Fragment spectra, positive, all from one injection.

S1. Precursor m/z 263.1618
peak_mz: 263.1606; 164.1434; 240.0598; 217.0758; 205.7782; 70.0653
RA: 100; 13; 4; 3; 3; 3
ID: Fragments with one fitting formula: 70.0653 C4H8N+. Formula: undetermined. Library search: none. tR 3.0 min.

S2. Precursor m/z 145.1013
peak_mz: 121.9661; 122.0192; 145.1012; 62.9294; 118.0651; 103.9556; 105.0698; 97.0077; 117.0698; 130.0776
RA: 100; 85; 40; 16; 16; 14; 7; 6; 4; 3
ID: Composition C11H13+; not identified further. A better scan would help confirm this. Some main peaks are unassigned, so the spectrum may be mixed. tR 3.0 min.

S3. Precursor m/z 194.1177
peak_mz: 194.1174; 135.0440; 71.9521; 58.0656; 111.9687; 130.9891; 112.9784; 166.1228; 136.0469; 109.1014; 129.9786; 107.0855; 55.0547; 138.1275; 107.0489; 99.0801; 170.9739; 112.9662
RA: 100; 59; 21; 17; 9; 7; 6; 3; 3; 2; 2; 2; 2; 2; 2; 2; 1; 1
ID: Likely formula C11H16NO2 ([M]+, ion C11H16NO2+). (p = 0.81). tR 3.0 min.
Annotated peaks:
m/z 194.1174 C11H16NO2+ (precursor)
m/z 166.1228 C10H16NO+ (CO lost)
m/z 135.0440 C8H7O2+ (C3H9N lost)
m/z 109.1014 C8H13+ (C3H3NO2 lost)
m/z 58.0656 C3H8N+
Candidates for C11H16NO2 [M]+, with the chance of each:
(4-carboxyphenyl)methyl-trimethylazanium, C[N+](C)(C)Cc1ccc(C(=O)O)cc1, p=0.48
(3-carboxyphenyl)methyl-trimethylazanium, C[N+](C)(C)Cc1cccc(C(=O)O)c1, p=0.03
not listed, p=0.49

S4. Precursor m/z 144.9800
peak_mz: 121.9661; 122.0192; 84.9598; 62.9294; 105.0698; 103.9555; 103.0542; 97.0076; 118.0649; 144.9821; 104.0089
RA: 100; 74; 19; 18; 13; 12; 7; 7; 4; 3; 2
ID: Likely inorganic or metal-containing ion. (p = 0.80). tR 3.0 min.

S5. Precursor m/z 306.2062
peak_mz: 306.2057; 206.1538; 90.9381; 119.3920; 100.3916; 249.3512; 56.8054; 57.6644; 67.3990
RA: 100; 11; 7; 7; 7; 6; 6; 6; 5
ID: Composition C18H28NO3+; not identified further. A better scan would help confirm this. tR 3.0 min.

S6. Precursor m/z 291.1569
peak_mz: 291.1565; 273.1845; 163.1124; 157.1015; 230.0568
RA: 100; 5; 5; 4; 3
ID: Ion formula probably C15H24NaO4+. (p = 0.65). tR 3.1 min.
Annotated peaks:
m/z 291.1565 C15H24NaO4+ (precursor)
m/z 163.1124 C11H15O+
m/z 157.1015 C12H13+

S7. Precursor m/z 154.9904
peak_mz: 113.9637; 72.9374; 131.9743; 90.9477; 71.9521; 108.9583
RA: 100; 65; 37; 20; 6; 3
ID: Likely inorganic or metal-containing ion. (p = 0.80). tR 3.2 min.

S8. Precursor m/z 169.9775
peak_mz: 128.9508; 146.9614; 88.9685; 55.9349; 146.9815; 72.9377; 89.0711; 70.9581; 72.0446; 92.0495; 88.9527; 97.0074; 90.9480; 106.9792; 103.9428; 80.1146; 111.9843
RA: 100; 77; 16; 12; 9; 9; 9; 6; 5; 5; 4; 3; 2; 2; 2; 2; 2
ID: Likely inorganic or metal-containing ion. (p = 0.80). tR 3.2 min.

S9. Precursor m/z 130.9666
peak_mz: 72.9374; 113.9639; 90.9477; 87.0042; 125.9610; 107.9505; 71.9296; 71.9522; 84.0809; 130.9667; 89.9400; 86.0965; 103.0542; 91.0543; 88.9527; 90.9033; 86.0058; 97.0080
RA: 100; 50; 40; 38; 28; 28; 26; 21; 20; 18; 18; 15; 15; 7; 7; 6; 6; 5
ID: Likely inorganic or metal-containing ion. (p = 0.80). tR 3.2 min.

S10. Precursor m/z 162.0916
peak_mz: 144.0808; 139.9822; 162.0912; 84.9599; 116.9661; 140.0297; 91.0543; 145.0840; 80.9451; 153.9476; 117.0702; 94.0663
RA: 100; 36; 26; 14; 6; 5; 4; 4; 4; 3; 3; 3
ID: [M+H]+ of C10H11NO, probably Indole-3-ethanol, OCCc1c[nH]c2ccccc12. Class: Indoles and derivatives. (p = 0.73). tR 3.2 min.
Annotated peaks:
m/z 162.0912 C10H12NO+ (precursor)
m/z 144.0808 C10H10N+ (H2O lost)
m/z 91.0543 C7H7+ (C3H5NO lost)
Candidates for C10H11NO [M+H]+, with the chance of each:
Indole-3-ethanol, OCCc1c[nH]c2ccccc12, p=0.73
not listed, p=0.27

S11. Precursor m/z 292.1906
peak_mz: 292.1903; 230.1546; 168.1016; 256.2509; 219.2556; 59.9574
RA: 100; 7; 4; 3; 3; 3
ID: Likely formula C17H25NO3 ([M+H]+, ion C17H26NO3+). (p = 0.77). tR 3.2 min.
Annotated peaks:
m/z 292.1903 C17H26NO3+ (precursor)
m/z 230.1546 C15H20NO+ (C2H6O2 lost)
m/z 168.1016 C9H14NO2+

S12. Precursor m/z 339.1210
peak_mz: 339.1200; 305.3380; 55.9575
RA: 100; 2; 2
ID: Composition C18H20NaO5+; not identified further. Another ion of the same compound would help confirm this. tR 3.2 min.

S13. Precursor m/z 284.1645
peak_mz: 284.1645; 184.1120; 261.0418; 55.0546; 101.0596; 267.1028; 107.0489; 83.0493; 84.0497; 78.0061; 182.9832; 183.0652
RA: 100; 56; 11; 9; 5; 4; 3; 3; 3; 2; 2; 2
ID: Likely formula C18H22NO2 ([M]+, ion C18H22NO2+). (p = 0.82). tR 3.2 min.
Annotated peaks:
m/z 284.1645 C18H22NO2+ (precursor)
m/z 184.1120 C13H14N+
m/z 107.0489 C7H7O+
m/z 101.0596 C5H9O2+
m/z 83.0493 C5H7O+
m/z 55.0546 C4H7+
Candidates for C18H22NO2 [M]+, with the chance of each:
Cc1cc(-c2ccccc2)cc(C)[n+]1CCCCC(=O)O (in silico), p=0.15
not listed, p=0.85

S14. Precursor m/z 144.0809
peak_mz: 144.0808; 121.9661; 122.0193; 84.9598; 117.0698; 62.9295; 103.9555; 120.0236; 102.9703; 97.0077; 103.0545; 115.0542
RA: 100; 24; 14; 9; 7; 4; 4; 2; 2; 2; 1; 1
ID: Likely inorganic or metal-containing ion. A better scan would help confirm this. (p = 0.78). tR 3.3 min.

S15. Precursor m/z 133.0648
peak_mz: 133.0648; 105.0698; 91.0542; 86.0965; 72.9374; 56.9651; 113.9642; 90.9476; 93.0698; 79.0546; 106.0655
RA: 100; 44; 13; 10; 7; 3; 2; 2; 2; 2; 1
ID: Neutral losses: CO to 105.0698, C2H2O to 91.0542. Fragments with one fitting formula: 105.0698 C8H9+, 91.0542 C7H7+, 86.0965 C5H12N+. Formula: undetermined. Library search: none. tR 3.3 min.

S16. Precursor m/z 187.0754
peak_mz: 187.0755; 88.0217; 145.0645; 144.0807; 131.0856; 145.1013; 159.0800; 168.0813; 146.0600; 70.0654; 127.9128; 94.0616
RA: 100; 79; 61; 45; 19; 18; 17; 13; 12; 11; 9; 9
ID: Neutral losses: CO to 159.0800, C2H2O to 145.0645. Fragments with one fitting formula: 131.0856 C10H11+, 70.0654 C4H8N+. Formula: undetermined. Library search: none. tR 3.3 min.

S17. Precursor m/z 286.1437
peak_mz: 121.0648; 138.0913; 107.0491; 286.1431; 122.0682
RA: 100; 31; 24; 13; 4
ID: [M+H]+ of C17H19NO3, probably 3-(4-hydroxyphenyl)-N-[2-(4-hydroxyphenyl)ethyl]propanamide, O=C(CCc1ccc(O)cc1)NCCc1ccc(O)cc1. Class: Phenols. (p = 0.72). tR 3.3 min.
Annotated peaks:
m/z 286.1431 C17H20NO3+ (precursor)
m/z 138.0913 C8H12NO+ (piece *NCCc1ccc(O)cc1)
m/z 121.0648 C8H9O+ (piece *CCc1ccc(O)cc1)
m/z 107.0491 C7H7O+ hydroxybenzyl
Candidates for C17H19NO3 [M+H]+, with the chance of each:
3-(4-hydroxyphenyl)-N-[2-(4-hydroxyphenyl)ethyl]propanamide, O=C(CCc1ccc(O)cc1)NCCc1ccc(O)cc1, p=0.72
not listed, p=0.28

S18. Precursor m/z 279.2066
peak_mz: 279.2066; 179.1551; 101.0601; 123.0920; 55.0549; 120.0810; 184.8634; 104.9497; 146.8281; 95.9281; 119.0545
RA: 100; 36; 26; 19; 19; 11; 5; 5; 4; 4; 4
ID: Ion formula probably C16H27N2O2+. (p = 0.87). tR 3.3 min.
Annotated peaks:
m/z 279.2066 C16H27N2O2+ (precursor)
m/z 179.1551 C11H19N2+
m/z 123.0920 C7H11N2+
m/z 120.0810 C8H10N+
m/z 101.0601 C5H9O2+
m/z 55.0549 C4H7+

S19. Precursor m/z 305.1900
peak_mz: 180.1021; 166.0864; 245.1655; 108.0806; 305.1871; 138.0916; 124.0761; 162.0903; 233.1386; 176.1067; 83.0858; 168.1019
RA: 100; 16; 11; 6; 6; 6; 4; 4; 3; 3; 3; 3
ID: Formula: undetermined. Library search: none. tR 3.3 min.

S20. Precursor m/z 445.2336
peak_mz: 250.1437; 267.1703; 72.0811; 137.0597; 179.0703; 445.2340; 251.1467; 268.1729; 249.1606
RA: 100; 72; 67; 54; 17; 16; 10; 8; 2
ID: [M+H]+ of C24H32N2O6; best candidate, uncertain: JBIR-94, COc1cc(CCC(=O)NCCCCNC(=O)CCc2ccc(O)c(OC)c2)ccc1O. Class: Phenols. (p = 0.70). tR 3.4 min.
Annotated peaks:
m/z 445.2340 C24H33N2O6+ (precursor)
m/z 267.1703 C14H23N2O3+
m/z 250.1437 C14H20NO3+
m/z 179.0703 C10H11O3+
m/z 137.0597 C8H9O2+
m/z 72.0811 C4H10N+
Candidates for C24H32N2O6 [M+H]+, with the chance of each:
JBIR-94, COc1cc(CCC(=O)NCCCCNC(=O)CCc2ccc(O)c(OC)c2)ccc1O, p=0.70
not listed, p=0.30

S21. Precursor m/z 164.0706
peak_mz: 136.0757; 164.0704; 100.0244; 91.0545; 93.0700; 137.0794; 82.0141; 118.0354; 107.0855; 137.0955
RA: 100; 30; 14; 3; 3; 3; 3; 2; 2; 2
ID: Composition C9H10NO2+; not identified further. A better scan would help confirm this. (p = 0.98). tR 3.4 min.
Annotated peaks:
m/z 164.0704 C9H10NO2+ (precursor)
m/z 136.0757 C8H10NO+ (CO lost)
Candidates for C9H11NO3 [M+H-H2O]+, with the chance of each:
Tyrosine, NC(Cc1ccc(O)cc1)C(=O)O, p=0.27
not listed, p=0.73

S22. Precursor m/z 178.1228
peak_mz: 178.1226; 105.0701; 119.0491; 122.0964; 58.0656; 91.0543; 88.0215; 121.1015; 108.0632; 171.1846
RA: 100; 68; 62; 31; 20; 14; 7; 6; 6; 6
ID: [M+H]+ of C11H15NO, probably N-Phenethylpropionamide, CCC(=O)NCCc1ccccc1. Class: Benzene and substituted derivatives. (p = 0.73). tR 3.5 min.
Annotated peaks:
m/z 178.1226 C11H16NO+ (precursor)
m/z 122.0964 C8H12N+ (piece *NCCc1ccccc1)
m/z 121.1015 C9H13+ (C2H3NO lost)
m/z 119.0491 C8H7O+ (C3H9N lost)
m/z 105.0701 C8H9+ (piece *CCc1ccccc1)
m/z 91.0543 C7H7+ benzyl/tropylium
m/z 58.0656 C3H8N+
Candidates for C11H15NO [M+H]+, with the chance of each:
N-Phenethylpropionamide, CCC(=O)NCCc1ccccc1, p=0.73
not listed, p=0.27

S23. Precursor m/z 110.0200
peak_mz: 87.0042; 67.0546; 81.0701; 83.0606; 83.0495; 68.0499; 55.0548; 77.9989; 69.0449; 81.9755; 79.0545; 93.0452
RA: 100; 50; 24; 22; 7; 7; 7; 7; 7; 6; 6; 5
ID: Probably not a sample metabolite as such: magnesium adduct ion, MgC2H4N3O+. A better scan would help confirm this. (p = 0.90). tR 3.5 min.

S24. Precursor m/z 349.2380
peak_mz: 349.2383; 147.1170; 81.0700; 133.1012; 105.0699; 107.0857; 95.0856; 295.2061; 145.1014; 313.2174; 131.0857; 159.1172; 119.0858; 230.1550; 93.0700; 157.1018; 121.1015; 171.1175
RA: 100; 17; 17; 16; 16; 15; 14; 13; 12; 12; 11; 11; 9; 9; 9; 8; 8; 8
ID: [M+H]+ of C21H32O4; a weak lead is Alfadolone, CC12CC(=O)C3C(CCC4CC(O)CCC43C)C1CCC2C(=O)CO or something close to it. (p = 0.66). tR 3.5 min.
Annotated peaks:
m/z 349.2383 C21H33O4+ (precursor)
m/z 313.2174 C21H29O2+ (2 H2O lost)
m/z 295.2061 C21H27O+ (3 H2O lost)
m/z 171.1175 C13H15+
m/z 159.1172 C12H15+
m/z 157.1018 C12H13+
m/z 147.1170 C11H15+
m/z 145.1014 C11H13+
m/z 133.1012 C10H13+
m/z 131.0857 C10H11+
m/z 121.1015 C9H13+
m/z 119.0858 C9H11+
m/z 107.0857 C8H11+
m/z 105.0699 C8H9+
m/z 95.0856 C7H11+
m/z 93.0700 C7H9+
m/z 81.0700 C6H9+
Candidates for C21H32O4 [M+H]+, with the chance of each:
Alfadolone, CC12CC(=O)C3C(CCC4CC(O)CCC43C)C1CCC2C(=O)CO, p=0.45
CC(=O)C1(O)CCC2C3CCC4CC(O)CCC4(C)C3C(=O)CC21C, p=0.20
CC(=O)C1CCC2C3CCC4CC(O)C(O)CC4(C)C3C(=O)CC12C, p=0.07
not listed, p=0.28

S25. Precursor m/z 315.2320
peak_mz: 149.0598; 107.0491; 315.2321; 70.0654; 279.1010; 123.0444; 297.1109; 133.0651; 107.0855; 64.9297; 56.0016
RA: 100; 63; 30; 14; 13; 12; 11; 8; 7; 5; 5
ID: Fragments with one fitting formula: 123.0444 C7H7O2+, 107.0855 C8H11+, 107.0491 C7H7O+, 70.0654 C4H8N+. Formula: undetermined. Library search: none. tR 3.6 min.

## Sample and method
Organism: Rattus norvegicus
Mass spectrometer: Q Exactive
Sample: setting: site MI; material: cecum; method: C18 reverse phase, positive mode, Q Exactive; extract: 50% MeOH
Title: CMI - SEED - Cecum Metabolomics
MassIVE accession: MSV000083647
